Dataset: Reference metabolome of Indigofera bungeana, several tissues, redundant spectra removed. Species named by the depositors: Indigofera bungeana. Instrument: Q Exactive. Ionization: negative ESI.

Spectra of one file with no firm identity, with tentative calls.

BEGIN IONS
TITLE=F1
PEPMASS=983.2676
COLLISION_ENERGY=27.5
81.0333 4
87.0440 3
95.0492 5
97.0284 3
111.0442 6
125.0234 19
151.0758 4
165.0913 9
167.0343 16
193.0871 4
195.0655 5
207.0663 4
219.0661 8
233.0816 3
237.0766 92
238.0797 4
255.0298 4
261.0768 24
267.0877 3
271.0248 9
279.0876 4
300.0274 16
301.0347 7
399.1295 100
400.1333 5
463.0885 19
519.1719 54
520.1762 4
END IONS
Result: Tentative composition C43H51O26-.

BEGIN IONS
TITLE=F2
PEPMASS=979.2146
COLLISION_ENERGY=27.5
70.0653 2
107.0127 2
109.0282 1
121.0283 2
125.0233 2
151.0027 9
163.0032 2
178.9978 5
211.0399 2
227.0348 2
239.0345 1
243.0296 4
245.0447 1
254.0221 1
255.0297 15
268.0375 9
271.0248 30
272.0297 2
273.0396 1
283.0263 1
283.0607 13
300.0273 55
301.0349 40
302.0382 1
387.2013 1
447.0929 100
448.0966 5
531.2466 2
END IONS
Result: Tentative composition C46H43O24-.

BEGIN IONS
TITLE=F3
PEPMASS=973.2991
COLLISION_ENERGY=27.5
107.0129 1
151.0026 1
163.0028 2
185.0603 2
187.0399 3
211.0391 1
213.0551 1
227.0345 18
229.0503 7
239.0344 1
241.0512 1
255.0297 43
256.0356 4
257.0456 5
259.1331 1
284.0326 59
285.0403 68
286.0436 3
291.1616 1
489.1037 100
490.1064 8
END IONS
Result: Tentative composition C46H53O23-.

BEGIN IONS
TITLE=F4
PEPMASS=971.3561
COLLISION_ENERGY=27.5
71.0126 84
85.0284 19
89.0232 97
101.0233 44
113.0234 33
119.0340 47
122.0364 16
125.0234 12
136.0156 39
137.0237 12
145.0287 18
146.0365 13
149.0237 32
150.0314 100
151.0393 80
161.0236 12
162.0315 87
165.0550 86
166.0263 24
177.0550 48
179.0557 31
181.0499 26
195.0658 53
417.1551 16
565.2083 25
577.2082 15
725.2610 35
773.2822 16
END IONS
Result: Small ions: 166.0263 C6H4N3O3-, 150.0314 C6H4N3O2-, 122.0364 C5H4N3O-.

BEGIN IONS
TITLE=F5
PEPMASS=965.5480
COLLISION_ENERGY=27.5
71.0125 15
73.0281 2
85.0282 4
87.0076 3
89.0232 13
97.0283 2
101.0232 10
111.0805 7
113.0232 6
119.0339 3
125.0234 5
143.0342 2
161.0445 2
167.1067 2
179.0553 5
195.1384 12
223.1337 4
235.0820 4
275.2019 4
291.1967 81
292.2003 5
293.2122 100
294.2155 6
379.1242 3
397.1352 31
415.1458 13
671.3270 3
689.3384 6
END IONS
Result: Tentative composition C51H81O17-.

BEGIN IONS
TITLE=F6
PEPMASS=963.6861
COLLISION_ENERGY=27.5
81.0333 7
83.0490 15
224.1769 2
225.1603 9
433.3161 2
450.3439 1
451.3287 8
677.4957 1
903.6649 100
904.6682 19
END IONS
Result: Tentatively O=C1CCCCC(=O)NCCCCCCNC(=O)CCCCC(=O)NCCCCCCNC(=O)CCCCC(=O)NCCCCCCNC(=O)CCCCC(=O)NCCCCCCN1 (C48H88N8O8, [M+CH3COO]-).
Candidates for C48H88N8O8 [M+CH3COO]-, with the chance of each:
- 0.68 O=C1CCCCC(=O)NCCCCCCNC(=O)CCCCC(=O)NCCCCCCNC(=O)CCCCC(=O)NCCCCCCNC(=O)CCCCC(=O)NCCCCCCN1
- 0.32 something else

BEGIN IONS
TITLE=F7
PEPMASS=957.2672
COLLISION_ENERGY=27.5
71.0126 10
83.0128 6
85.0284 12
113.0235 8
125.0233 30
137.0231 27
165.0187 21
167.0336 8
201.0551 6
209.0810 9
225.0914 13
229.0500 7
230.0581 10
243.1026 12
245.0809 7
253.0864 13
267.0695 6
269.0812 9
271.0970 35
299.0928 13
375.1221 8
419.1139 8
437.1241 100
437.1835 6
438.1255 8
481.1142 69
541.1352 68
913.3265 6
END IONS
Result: Tentative composition C45H49O23-.

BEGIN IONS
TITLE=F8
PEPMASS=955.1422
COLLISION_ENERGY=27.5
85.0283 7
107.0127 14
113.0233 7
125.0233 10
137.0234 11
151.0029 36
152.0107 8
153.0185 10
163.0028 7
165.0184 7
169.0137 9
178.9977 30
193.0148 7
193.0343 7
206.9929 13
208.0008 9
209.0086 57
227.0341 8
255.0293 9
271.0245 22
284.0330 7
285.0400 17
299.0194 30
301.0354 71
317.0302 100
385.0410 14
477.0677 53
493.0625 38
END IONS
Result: Tentative composition C42H35O26-.

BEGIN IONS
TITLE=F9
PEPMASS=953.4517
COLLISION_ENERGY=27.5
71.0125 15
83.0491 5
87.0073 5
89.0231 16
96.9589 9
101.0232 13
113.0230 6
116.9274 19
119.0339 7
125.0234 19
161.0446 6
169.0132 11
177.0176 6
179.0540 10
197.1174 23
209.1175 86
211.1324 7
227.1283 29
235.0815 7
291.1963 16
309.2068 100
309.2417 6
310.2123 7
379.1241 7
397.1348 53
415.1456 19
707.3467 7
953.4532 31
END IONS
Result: Tentative composition C45H74ClO19-.

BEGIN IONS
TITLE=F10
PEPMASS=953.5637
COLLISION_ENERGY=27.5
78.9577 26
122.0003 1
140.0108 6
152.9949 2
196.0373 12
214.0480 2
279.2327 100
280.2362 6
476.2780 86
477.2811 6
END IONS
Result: Tentative composition C46H87N2O14P2-.

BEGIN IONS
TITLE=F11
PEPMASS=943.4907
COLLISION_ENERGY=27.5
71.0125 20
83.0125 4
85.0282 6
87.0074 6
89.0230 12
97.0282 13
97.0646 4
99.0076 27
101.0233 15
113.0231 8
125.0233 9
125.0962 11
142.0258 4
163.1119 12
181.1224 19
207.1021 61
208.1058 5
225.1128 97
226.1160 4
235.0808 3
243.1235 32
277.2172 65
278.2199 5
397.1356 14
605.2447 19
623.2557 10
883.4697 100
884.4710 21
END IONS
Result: Tentative composition C47H75O19-.

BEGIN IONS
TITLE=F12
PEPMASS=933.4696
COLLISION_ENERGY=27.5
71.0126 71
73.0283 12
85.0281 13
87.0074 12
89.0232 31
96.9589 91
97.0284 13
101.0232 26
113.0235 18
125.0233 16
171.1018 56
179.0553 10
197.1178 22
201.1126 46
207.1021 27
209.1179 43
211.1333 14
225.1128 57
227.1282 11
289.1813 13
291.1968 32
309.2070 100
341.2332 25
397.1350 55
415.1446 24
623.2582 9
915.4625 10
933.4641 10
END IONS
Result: Tentative composition C45H73O20-.

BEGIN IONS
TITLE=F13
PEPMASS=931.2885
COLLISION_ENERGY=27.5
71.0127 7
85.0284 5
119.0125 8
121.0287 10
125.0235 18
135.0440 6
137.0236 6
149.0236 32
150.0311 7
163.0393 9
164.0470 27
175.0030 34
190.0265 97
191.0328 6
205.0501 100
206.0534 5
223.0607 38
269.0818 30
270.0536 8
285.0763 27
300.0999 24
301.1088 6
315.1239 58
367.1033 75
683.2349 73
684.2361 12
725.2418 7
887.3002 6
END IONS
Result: Tentative composition C44H51O22-.

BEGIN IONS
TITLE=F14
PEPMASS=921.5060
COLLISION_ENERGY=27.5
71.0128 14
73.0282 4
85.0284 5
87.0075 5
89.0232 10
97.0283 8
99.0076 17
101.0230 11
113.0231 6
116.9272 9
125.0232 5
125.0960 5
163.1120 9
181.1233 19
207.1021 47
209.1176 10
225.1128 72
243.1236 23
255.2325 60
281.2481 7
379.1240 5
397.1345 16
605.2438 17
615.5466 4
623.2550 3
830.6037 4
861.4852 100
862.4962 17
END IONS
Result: Tentative composition C45H77O19-.

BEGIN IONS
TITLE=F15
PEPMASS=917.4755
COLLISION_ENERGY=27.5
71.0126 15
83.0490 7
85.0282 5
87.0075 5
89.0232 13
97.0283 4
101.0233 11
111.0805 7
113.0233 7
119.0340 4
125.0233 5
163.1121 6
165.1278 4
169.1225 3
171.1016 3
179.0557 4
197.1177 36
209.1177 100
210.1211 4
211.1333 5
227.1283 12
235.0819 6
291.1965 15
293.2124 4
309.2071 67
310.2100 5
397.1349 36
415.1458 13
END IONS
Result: Tentative composition C45H73O19-.
